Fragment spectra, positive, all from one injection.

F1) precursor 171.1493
89.0714:100 C3H9N2O+ (loss of C6H10); 171.1491:92 C9H19N2O+ precursor; 72.0450:91 C3H6NO+ (loss of C6H13N); 148.9770:44; 83.0860:27 C6H11+ (loss of C3H8N2O); 130.9665:15; 89.9403:13; 142.1465:11; 55.0549:10 C4H7+ (loss of C5H12N2O); 107.9507:9
Annotation?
C9H19N2O+; most likely C9H18N2O as [M+H]+. No structure assigned. Eluted at 431 s.
Ranked candidates for C9H18N2O [M+H]+: 3-Cyclohexyl-1,1-dimethylurea, CN(C)C(=O)NC1CCCCC1 (49%) | other (51%)

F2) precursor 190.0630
158.0368:100 C7H9ClNO+ (loss of CH4O); 190.0630:73 C8H13ClNO2+ precursor; 122.0602:49 C7H8NO+ (loss of CH5ClO); 167.0554:48; 166.9810:25; 169.0347:24; 173.0364:22 C8H10ClO2+ (loss of NH3); 94.0656:21 C6H8N+ (loss of C2H5ClO2); 172.0525:17 C8H11ClNO+ (loss of H2O); 138.9860:16
Identity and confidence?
The ion is C8H13ClNO2+. This scan alone may not settle the call. Eluted at 431 s.

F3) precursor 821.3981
97.0764:100 C5H9N2+; 98.0842:81; 99.0921:54 C5H11N2+; 101.1077:43 C5H13N2+; 70.0657:41 C4H8N+; 219.2517:32; 58.0658:18 C3H8N+; 397.1502:18; 303.3242:11; 303.3335:9
What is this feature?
[M+H]+ of C43H56N4O12; best candidate, uncertain: COC1C=COC2(C)Oc3c(C)c(O)c4c(c3C2=O)C(=O)C(C=NN2CCN(C)CC2)=C(NC(=O)C(C)=CC=CC(C)C(O)C(C)C(O)C(C)C(OC(C)=O)C1C)C4=O. Class: Naphthofurans. Eluted at 430 s.
Ranked candidates for C43H56N4O12 [M+H]+: COC1C=COC2(C)Oc3c(C)c(O)c4c(c3C2=O)C(=O)C(C=NN2CCN(C)CC2)=C(NC(=O)C(C)=CC=CC(C)C(O)C(C)C(O)C(C)C(OC(C)=O)C1C)C4=O (61%) | other (39%)

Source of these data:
Acquired on: Q Exactive HF
Preparation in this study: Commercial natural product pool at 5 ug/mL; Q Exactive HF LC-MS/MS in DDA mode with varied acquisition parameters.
This injection: dose: 5 ug/mL; method: DDA, MS2 resolution 60K; material: commercial natural products pool
Dataset: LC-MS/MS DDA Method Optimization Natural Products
